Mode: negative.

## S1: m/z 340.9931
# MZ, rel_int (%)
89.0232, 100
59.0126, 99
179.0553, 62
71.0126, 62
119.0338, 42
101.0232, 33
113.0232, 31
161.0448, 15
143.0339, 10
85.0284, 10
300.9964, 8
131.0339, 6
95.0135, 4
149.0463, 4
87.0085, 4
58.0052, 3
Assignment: Unknown. The spectrum may be mixed. RT 1.5 min. Collision energy 40.

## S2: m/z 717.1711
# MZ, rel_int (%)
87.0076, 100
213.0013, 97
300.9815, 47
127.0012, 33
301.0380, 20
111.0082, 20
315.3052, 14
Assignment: Unassigned. RT 1.5 min. Collision energy 40.

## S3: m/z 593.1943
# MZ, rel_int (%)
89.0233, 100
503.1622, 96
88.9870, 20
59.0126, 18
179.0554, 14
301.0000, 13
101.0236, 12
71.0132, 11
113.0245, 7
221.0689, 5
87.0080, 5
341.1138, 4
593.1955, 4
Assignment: Ion formula probably C21H37O19-. RT 1.6 min. Collision energy 40.
Assigned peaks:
- 593.1955 C21H37O19- precursor
- 179.0554 C6H11O6-
- 113.0245 C5H5O3-
- 101.0236 C4H5O3-
- 89.0233 C3H5O3-
- 88.9870 C2HO4-
- 87.0080 C3H3O3-
- 71.0132 C3H3O2-
- 59.0126 C2H3O2-

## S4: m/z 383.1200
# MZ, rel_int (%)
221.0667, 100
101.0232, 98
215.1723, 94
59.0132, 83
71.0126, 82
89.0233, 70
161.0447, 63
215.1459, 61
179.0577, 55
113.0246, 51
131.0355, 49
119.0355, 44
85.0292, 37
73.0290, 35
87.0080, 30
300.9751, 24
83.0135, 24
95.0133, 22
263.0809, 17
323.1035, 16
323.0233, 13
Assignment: Losses from the precursor: C12H20O10 to 59.0132. RT 1.6 min. Collision energy 40.

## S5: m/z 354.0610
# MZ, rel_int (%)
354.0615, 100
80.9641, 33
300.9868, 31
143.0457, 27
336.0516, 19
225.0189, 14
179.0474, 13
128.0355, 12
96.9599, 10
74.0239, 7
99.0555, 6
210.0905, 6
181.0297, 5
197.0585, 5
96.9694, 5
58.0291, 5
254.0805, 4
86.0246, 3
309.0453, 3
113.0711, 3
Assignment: Formula candidates: C10H16N3O9S- (score 0.15, explains 64%). RT 1.6 min. Collision energy 40.

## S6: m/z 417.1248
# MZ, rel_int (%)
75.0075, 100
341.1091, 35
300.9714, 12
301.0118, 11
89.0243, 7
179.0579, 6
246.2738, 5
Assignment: Ion formula probably C14H25O14-. A better scan would help confirm this. RT 1.6 min. Collision energy 40.
Assigned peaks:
- 89.0243 C3H5O3-
- 75.0075 C2H3O3-

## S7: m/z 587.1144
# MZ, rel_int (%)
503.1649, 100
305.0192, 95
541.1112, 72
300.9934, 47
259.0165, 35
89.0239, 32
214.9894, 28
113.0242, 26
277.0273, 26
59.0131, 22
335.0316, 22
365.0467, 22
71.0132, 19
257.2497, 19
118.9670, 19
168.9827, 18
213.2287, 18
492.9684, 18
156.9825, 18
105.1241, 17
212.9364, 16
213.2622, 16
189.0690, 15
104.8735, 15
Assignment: Unknown. RT 1.6 min. Collision energy 40.

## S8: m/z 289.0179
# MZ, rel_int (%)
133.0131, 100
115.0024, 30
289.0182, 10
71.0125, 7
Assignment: Ion formula probably C10H9O10-. RT 1.6 min. Collision energy 40.
Assigned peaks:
- 289.0182 C10H9O10- precursor
- 133.0131 C4H5O5- loss of C6H4O5
- 115.0024 C4H3O4- loss of C6H6O6
- 71.0125 C3H3O2-
Structure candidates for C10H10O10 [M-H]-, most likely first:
- O=CCC1(O)CC(=O)OC(C(=O)O)CC(=O)OOC1=O, p=10%
- 1,4,7,10,13-pentaoxacyclopentadecane-2,5,8,11,14-pentone, O=C1COC(=O)COC(=O)COC(=O)COC(=O)CO1, p=4%
- something else, p=86%

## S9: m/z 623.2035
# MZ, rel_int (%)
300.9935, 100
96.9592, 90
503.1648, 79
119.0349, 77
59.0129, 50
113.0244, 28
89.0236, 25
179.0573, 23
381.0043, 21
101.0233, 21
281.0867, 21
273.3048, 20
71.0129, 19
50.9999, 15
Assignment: No confident match or formula. RT 1.6 min. Collision energy 40.

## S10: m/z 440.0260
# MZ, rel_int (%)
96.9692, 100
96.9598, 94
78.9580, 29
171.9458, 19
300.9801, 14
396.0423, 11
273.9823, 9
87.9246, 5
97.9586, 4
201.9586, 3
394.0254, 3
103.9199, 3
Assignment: Likely inorganic or metal-containing ion. The spectrum may be mixed. RT 1.6 min. Collision energy 40.

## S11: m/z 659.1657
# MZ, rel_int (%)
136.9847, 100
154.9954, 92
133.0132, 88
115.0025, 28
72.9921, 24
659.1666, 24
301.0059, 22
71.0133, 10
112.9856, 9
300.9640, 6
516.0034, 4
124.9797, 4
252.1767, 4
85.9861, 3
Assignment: Ion formula probably C22H36NaO21-. Another ion of the same compound would help confirm this. RT 1.7 min. Collision energy 40.
Assigned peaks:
- 659.1666 C22H36NaO21- precursor
- 300.9640 C4H6NaO14-
- 154.9954 C4H4NaO5-
- 136.9847 C4H2NaO4-
- 133.0132 C4H5O5-
- 115.0025 C4H3O4-
- 112.9856 C2H2NaO4-
- 72.9921 C2HO3-
- 71.0133 C3H3O2-

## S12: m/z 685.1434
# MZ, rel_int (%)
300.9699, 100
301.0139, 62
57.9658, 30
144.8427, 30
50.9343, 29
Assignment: Likely inorganic or metal-containing ion. The spectrum may be mixed. RT 1.7 min. Collision energy 40.

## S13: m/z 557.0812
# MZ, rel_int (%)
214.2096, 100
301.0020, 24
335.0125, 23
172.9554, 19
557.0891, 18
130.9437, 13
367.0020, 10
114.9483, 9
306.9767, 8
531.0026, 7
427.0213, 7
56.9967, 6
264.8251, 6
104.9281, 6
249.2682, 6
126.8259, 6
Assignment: Likely inorganic or metal-containing ion. A better scan would help confirm this. RT 1.7 min. Collision energy 40.

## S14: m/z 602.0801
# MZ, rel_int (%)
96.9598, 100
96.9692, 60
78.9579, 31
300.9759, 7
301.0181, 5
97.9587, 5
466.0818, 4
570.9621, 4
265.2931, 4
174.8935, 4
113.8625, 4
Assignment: Likely inorganic or metal-containing ion. The spectrum may be mixed. RT 1.7 min. Collision energy 40.

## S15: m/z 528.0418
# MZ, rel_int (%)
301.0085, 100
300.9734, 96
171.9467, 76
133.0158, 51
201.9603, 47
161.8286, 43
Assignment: Likely inorganic or metal-containing ion. RT 1.7 min. Collision energy 40.

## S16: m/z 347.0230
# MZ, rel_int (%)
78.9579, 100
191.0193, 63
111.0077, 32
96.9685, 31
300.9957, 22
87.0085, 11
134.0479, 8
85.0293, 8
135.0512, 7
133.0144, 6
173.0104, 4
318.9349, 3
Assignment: Likely magnesium adduct ion: MgC8H16O11Cl-. The spectrum may be mixed. RT 1.7 min. Collision energy 40.

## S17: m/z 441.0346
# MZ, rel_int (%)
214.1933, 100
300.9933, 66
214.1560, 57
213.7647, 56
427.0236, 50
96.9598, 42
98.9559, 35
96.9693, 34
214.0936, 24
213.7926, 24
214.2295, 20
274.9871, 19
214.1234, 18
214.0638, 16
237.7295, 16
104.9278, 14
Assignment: Likely inorganic or metal-containing ion. A better scan would help confirm this. RT 1.7 min. Collision energy 40.

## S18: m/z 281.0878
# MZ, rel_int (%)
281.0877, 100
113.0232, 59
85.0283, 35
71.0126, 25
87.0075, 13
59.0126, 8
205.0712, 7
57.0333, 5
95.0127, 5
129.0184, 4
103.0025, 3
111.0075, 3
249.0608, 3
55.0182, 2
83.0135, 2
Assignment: Unassigned. RT 1.7 min. Collision energy 40.

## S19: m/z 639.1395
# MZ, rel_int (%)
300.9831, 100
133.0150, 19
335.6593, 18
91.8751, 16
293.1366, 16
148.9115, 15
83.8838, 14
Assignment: Likely inorganic or metal-containing ion. The spectrum may be mixed. RT 1.8 min. Collision energy 40.

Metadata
Species: Triticum aestivum
Instrument: Thermo Q Exactive HF-X Orbitrap
Preparation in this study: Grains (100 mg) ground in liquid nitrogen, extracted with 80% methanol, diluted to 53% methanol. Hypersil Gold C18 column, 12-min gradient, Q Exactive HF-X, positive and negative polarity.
Sample metadata: strain: Zhengmai 7698; method: negative polarity, C18; material: grain; extract: 80% methanol; cultivar: ZM7698
Study: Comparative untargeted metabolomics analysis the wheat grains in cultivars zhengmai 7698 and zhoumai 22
